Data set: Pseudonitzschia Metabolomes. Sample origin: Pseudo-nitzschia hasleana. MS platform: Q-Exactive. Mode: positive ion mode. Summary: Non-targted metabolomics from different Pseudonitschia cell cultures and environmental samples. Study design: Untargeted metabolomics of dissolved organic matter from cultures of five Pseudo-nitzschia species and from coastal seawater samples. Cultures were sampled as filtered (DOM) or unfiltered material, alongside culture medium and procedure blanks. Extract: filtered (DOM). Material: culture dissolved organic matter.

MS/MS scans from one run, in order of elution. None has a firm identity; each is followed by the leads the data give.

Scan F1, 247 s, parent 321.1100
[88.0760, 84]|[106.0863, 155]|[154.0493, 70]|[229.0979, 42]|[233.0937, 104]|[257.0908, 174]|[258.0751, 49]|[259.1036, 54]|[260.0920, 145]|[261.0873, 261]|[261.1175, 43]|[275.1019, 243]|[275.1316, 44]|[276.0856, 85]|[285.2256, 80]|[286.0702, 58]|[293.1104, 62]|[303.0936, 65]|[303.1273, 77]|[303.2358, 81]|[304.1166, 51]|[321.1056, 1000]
Probably not a sample metabolite as such: calcium adduct ion, CaC12H22N2O4Na+.

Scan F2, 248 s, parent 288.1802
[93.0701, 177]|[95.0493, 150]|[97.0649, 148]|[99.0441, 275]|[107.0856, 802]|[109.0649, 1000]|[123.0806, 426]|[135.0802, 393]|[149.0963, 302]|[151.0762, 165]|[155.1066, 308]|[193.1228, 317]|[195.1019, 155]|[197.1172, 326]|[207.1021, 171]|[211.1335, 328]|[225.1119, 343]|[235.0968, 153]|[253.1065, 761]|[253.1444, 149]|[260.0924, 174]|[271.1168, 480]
Best ion formula, uncertain: C14H26NO5+. This scan alone may not settle the call.
Peak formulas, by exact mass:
  m/z 253.1444 C14H21O4+ loss of H2O + NH3
  m/z 225.1119 C12H17O4+ loss of C2H9NO
  m/z 211.1335 C12H19O3+ loss of C2H7NO2
  m/z 207.1021 C12H15O3+ loss of C2H11NO2
  m/z 197.1172 C11H17O3+ loss of C3H9NO2
  m/z 195.1019 C11H15O3+ loss of C3H11NO2
  m/z 193.1228 C12H17O2+ loss of C2H9NO3
  m/z 155.1066 C9H15O2+
  m/z 151.0762 C9H11O2+
  m/z 149.0963 C10H13O+
  m/z 135.0802 C9H11O+
  m/z 123.0806 C8H11O+
  m/z 109.0649 C7H9O+
  m/z 107.0856 C8H11+
  m/z 99.0441 C5H7O2+
  m/z 97.0649 C6H9O+
  m/z 95.0493 C6H7O+
  m/z 93.0701 C7H9+

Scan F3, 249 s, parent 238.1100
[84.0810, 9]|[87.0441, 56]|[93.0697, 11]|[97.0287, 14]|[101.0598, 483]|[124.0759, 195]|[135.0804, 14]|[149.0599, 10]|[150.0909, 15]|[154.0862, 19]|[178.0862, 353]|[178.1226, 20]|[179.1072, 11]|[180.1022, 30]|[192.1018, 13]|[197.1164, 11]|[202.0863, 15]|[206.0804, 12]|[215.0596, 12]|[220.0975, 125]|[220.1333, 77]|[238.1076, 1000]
C12H16NO4+; most likely C12H15NO4 as [M+H]+. No structure assigned.
Peak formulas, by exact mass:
  m/z 238.1076 C12H16NO4+ precursor
  m/z 220.0975 C12H14NO3+ loss of H2O
  m/z 180.1022 C10H14NO2+ loss of C2H2O2
  m/z 178.0862 C10H12NO2+ loss of C2H4O2
  m/z 124.0759 C7H10NO+
  m/z 101.0598 C5H9O2+
  m/z 87.0441 C4H7O2+

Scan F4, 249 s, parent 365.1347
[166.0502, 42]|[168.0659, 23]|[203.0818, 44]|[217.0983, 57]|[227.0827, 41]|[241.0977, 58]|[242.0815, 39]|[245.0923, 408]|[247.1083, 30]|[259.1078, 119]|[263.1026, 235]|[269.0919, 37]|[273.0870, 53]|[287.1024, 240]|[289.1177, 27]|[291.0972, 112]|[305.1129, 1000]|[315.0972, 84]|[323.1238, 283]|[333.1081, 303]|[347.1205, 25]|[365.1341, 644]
C17H21N2O7+; most likely C17H20N2O7 as [M+H]+. No structure assigned.
Peak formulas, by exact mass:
  m/z 365.1341 C17H21N2O7+ precursor
  m/z 333.1081 C16H17N2O6+ loss of CH4O
  m/z 323.1238 C15H19N2O6+ loss of C2H2O
  m/z 315.0972 C16H15N2O5+ loss of CH6O2
  m/z 305.1129 C15H17N2O5+ loss of C2H4O2
  m/z 291.0972 C14H15N2O5+ loss of C3H6O2
  m/z 287.1024 C15H15N2O4+ loss of C2H6O3
  m/z 273.0870 C14H13N2O4+ loss of C3H8O3
  m/z 263.1026 C13H15N2O4+
  m/z 259.1078 C14H15N2O3+
  m/z 245.0923 C13H13N2O3+
  m/z 241.0977 C14H13N2O2+
  m/z 227.0827 C13H11N2O2+
  m/z 217.0983 C12H13N2O2+
  m/z 203.0818 C11H11N2O2+
  m/z 166.0502 C8H8NO3+

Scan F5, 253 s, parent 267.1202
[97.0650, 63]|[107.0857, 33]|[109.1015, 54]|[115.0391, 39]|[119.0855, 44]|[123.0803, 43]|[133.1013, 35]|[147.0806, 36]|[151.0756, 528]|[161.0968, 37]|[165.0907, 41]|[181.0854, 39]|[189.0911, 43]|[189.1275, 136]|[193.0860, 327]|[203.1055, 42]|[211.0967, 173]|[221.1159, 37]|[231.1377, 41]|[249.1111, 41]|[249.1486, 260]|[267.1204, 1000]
Best ion formula, uncertain: C12H20NaO5+. This spectrum alone may not be enough to confirm it.
Peak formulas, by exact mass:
  m/z 267.1204 C12H20NaO5+ precursor
  m/z 221.1159 C11H18NaO3+ loss of CH2O2
  m/z 211.0967 C11H15O4+ loss of CH5NaO
  m/z 193.0860 C11H13O3+ loss of CH7NaO2
  m/z 189.0911 C12H13O2+ loss of H7NaO3
  m/z 181.0854 C10H13O3+ loss of C2H7NaO2
  m/z 165.0907 C10H13O2+
  m/z 161.0968 C11H13O+
  m/z 151.0756 C9H11O2+
  m/z 147.0806 C10H11O+
  m/z 133.1013 C10H13+
  m/z 123.0803 C8H11O+
  m/z 119.0855 C9H11+
  m/z 115.0391 C5H7O3+
  m/z 109.1015 C8H13+
  m/z 107.0857 C8H11+
  m/z 97.0650 C6H9O+

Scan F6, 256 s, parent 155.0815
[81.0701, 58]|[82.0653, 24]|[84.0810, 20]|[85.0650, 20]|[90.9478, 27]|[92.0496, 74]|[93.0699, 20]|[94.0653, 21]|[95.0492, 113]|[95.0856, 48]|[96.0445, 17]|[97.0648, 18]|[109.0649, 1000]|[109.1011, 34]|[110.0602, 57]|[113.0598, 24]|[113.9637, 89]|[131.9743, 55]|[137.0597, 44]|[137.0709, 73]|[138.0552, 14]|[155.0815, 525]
C7H11N2O2+; most likely C7H10N2O2 as [M+H]+. No structure assigned.

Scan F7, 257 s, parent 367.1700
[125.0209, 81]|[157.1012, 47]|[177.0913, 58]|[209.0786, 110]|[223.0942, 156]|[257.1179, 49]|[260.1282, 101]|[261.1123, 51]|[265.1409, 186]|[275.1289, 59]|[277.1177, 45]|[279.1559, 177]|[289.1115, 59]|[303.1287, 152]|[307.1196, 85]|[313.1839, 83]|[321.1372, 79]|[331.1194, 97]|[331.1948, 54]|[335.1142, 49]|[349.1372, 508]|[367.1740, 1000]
Small ions: 157.1012 C12H13+.

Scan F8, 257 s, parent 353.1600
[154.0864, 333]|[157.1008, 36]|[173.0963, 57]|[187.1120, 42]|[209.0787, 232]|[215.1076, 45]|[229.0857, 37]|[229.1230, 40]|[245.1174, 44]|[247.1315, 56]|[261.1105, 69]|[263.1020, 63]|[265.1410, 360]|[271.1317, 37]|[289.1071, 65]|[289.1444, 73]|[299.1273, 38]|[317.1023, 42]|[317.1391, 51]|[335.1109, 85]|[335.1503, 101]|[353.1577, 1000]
Composition C18H25O7+; not identified further. This scan alone may not settle the call.

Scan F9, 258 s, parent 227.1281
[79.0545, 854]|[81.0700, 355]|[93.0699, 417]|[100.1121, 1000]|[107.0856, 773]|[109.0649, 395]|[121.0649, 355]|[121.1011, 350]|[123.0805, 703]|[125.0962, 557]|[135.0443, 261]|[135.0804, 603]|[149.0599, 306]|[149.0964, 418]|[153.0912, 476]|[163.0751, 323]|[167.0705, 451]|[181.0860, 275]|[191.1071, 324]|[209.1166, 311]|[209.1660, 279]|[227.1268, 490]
C12H19O4+; most likely C12H18O4 as [M+H]+. No structure assigned.
Peak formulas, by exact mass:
  m/z 227.1268 C12H19O4+ precursor
  m/z 209.1166 C12H17O3+ loss of H2O
  m/z 191.1071 C12H15O2+ loss of 2 H2O
  m/z 181.0860 C10H13O3+ loss of C2H6O
  m/z 167.0705 C9H11O3+ loss of C3H8O
  m/z 163.0751 C10H11O2+ loss of C2H8O2
  m/z 153.0912 C9H13O2+ loss of C3H6O2
  m/z 149.0964 C10H13O+ loss of C2H6O3
  m/z 149.0599 C9H9O2+ loss of C3H10O2
  m/z 135.0804 C9H11O+ loss of C3H8O3
  m/z 125.0962 C8H13O+
  m/z 123.0805 C8H11O+
  m/z 121.1011 C9H13+
  m/z 121.0649 C8H9O+
  m/z 109.0649 C7H9O+
  m/z 107.0856 C8H11+
  m/z 93.0699 C7H9+
  m/z 81.0700 C6H9+
  m/z 79.0545 C6H7+

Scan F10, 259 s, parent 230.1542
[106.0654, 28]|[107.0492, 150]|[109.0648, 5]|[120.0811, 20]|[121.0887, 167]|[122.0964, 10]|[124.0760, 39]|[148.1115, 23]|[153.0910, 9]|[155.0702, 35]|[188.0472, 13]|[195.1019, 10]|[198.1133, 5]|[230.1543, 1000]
C15H20NO+; most likely C15H19NO as [M+H]+. No structure assigned.
Peak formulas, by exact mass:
  m/z 230.1543 C15H20NO+ precursor
  m/z 148.1115 C10H14N+ loss of C5H6O
  m/z 124.0760 C7H10NO+
  m/z 122.0964 C8H12N+
  m/z 121.0887 C8H11N+•
  m/z 120.0811 C8H10N+
  m/z 107.0492 C7H7O+
  m/z 106.0654 C7H8N+

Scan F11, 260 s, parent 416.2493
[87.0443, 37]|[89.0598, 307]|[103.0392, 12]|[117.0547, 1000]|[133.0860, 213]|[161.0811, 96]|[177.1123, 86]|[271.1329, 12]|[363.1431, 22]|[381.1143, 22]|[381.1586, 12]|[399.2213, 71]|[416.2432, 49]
[M+NH4]+ of C17H34O10; a weak lead is COC(=O)COCCOCCOCCOCCOCCOCCOCCO or something close to it.
Structure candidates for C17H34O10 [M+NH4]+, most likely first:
  COC(=O)COCCOCCOCCOCCOCCOCCOCCO: 38%
  other: 62%
Peak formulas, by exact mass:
  m/z 177.1123 C8H17O4+
  m/z 161.0811 C7H13O4+
  m/z 133.0860 C6H13O3+
  m/z 117.0547 C5H9O3+
  m/z 89.0598 C4H9O2+

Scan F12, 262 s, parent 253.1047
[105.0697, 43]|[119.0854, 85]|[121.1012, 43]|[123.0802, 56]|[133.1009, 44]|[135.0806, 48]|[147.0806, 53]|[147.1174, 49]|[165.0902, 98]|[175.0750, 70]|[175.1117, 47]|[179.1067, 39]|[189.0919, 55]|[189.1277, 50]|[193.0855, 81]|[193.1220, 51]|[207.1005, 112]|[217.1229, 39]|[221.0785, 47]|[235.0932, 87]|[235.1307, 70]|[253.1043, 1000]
Best ion formula, uncertain: C11H18NaO5+.
Peak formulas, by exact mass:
  m/z 253.1043 C11H18NaO5+ precursor
  m/z 221.0785 C10H14NaO4+ loss of CH4O
  m/z 193.0855 C11H13O3+ loss of H5NaO2
  m/z 179.1067 C11H15O2+ loss of H3NaO3
  m/z 175.0750 C11H11O2+ loss of H7NaO3
  m/z 147.0806 C10H11O+
  m/z 135.0806 C9H11O+
  m/z 133.1009 C10H13+
  m/z 123.0802 C8H11O+
  m/z 121.1012 C9H13+
  m/z 119.0854 C9H11+
  m/z 105.0697 C8H9+

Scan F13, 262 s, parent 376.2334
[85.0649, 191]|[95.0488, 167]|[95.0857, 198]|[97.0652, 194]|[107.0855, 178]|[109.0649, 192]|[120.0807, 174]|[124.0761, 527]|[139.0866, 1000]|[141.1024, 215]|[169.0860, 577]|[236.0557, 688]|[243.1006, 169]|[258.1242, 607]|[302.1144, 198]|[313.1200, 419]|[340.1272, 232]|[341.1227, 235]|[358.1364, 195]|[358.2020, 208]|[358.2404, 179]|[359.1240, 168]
Best ion formula, uncertain: C18H34NO7+. This scan alone may not settle the call.

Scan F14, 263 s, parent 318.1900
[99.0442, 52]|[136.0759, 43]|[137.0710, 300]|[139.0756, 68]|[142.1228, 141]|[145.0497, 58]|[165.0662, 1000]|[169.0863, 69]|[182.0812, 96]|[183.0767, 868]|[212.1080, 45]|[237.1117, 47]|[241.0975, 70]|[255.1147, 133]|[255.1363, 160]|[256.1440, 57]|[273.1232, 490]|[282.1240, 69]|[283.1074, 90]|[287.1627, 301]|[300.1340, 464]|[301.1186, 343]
Best ion formula, uncertain: C15H28NO6+. This scan alone may not settle the call. Some main peaks are unassigned, so the spectrum may be mixed.

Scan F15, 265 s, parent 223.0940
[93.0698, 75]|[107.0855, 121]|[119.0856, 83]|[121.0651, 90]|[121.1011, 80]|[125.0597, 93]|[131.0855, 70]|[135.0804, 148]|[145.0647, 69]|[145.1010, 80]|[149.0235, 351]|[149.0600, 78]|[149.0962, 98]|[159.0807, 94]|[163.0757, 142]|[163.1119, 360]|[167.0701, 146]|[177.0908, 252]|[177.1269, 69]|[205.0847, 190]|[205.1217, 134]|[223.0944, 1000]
Best ion formula, uncertain: C10H16NaO4+.

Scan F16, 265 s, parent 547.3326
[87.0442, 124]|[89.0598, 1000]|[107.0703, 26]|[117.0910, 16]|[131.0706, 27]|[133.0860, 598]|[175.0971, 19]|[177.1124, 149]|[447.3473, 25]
[M+H]+ of C24H50O13, probably dodecaethylene glycol, OCCOCCOCCOCCOCCOCCOCCOCCOCCOCCOCCOCCO.
Structure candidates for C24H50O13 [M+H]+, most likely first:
  dodecaethylene glycol, OCCOCCOCCOCCOCCOCCOCCOCCOCCOCCOCCOCCO: 84%
  other: 16%
Peak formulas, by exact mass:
  m/z 177.1124 C8H17O4+ (*CCOCCOCCOCCO)
  m/z 133.0860 C6H13O3+ (*CCOCCOCCO)
  m/z 89.0598 C4H9O2+ (*CCOCCO)
  m/z 87.0442 C4H7O2+

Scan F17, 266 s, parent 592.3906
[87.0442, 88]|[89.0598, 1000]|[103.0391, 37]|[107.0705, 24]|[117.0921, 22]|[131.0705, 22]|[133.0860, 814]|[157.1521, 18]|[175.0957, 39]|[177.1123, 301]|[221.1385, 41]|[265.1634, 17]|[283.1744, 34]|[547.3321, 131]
[M+NH4]+ of C26H54O13; a weak lead is OCCOCCOCCOCCOCCOCCCCOCCOCCOCCOCCOCCOCCO or something close to it. Class: Organooxygen compounds.
Structure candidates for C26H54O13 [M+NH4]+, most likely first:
  CCOCCOCCOCCOCCOCCOCCOCCOCCOCCOCCOCCOCCO: 30%
  OCCOCCOCCOCCOCCOCCCCOCCOCCOCCOCCOCCOCCO: 5%
  other: 65%
Peak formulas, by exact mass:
  m/z 547.3321 C24H51O13+ loss of C2H7N
  m/z 221.1385 C10H21O5+
  m/z 177.1123 C8H17O4+
  m/z 133.0860 C6H13O3+
  m/z 89.0598 C4H9O2+
  m/z 87.0442 C4H7O2+

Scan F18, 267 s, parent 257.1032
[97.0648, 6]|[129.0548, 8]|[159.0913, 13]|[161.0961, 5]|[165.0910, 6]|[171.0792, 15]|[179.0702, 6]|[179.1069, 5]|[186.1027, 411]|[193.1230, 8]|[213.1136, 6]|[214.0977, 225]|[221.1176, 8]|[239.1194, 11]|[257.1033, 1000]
[M+H]+ of C13H12N4O2, probably Lumiflavin, Cc1cc2nc3c(O)nc(=O)nc-3n(C)c2cc1C.
Structure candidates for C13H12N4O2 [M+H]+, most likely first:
  Lumiflavin, Cc1cc2nc3c(O)nc(=O)nc-3n(C)c2cc1C: 82%
  other: 18%
Peak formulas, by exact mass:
  m/z 257.1033 C13H13N4O2+ precursor
  m/z 214.0977 C12H12N3O+ loss of HNCO
  m/z 186.1027 C11H12N3+ loss of C2HNO2

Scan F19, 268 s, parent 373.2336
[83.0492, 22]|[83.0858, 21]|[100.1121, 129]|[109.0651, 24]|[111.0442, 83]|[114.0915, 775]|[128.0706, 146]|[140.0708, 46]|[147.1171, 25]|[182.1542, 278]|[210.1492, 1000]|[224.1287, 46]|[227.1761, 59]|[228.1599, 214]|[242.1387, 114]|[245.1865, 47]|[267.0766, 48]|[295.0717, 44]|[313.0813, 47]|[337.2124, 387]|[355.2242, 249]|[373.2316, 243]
[M+H]+ of C18H32N2O6; a weak lead is O=C(O)CCCCC(=O)NCCCCCCNC(=O)CCCCC(=O)O or something close to it.
Structure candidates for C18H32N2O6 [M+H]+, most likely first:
  O=C(O)CCCCC(=O)NCCCCCCNC(=O)CCCCC(=O)O: 25%
  other: 75%
Peak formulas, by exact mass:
  m/z 373.2316 C18H33N2O6+ precursor
  m/z 355.2242 C18H31N2O5+ loss of H2O
  m/z 337.2124 C18H29N2O4+ loss of 2 H2O
  m/z 245.1865 C12H25N2O3+
  m/z 242.1387 C12H20NO4+
  m/z 228.1599 C12H22NO3+
  m/z 227.1761 C12H23N2O2+
  m/z 224.1287 C12H18NO3+
  m/z 210.1492 C12H20NO2+
  m/z 182.1542 C11H20NO+
  m/z 140.0708 C7H10NO2+
  m/z 128.0706 C6H10NO2+
  m/z 114.0915 C6H12NO+
  m/z 111.0442 C6H7O2+
  m/z 100.1121 C6H14N+

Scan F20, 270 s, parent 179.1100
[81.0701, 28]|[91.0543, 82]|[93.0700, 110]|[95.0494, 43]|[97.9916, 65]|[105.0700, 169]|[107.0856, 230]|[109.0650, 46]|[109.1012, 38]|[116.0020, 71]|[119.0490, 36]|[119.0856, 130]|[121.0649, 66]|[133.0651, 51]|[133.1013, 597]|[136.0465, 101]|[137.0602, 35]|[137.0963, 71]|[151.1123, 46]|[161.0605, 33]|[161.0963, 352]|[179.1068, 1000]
Unassigned.

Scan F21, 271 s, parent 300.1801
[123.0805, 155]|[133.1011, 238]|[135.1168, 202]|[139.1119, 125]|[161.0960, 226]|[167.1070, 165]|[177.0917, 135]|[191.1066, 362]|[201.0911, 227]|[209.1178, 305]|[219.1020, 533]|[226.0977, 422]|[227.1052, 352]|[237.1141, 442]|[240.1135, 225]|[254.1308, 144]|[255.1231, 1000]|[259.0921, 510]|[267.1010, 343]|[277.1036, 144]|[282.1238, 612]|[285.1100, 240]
Mass differences fit C2H7N to 255.1231, C3H9NO2 to 209.1178. Small ions: 167.1070 C10H15O2+, 139.1119 C9H15O+, 135.1168 C10H15+, 133.1011 C10H13+, 123.0805 C8H11O+.

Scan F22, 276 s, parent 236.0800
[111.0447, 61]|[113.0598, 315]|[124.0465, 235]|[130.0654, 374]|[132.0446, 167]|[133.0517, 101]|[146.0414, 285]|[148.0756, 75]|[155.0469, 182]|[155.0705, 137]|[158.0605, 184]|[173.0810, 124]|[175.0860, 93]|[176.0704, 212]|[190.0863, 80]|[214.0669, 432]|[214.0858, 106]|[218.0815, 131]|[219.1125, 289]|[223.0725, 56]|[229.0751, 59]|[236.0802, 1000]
Small ions: 173.0810 C8H13O4+, 155.0705 C8H11O3+, 130.0654 C9H8N+, 113.0598 C6H9O2+, 111.0447 C6H7O2+.
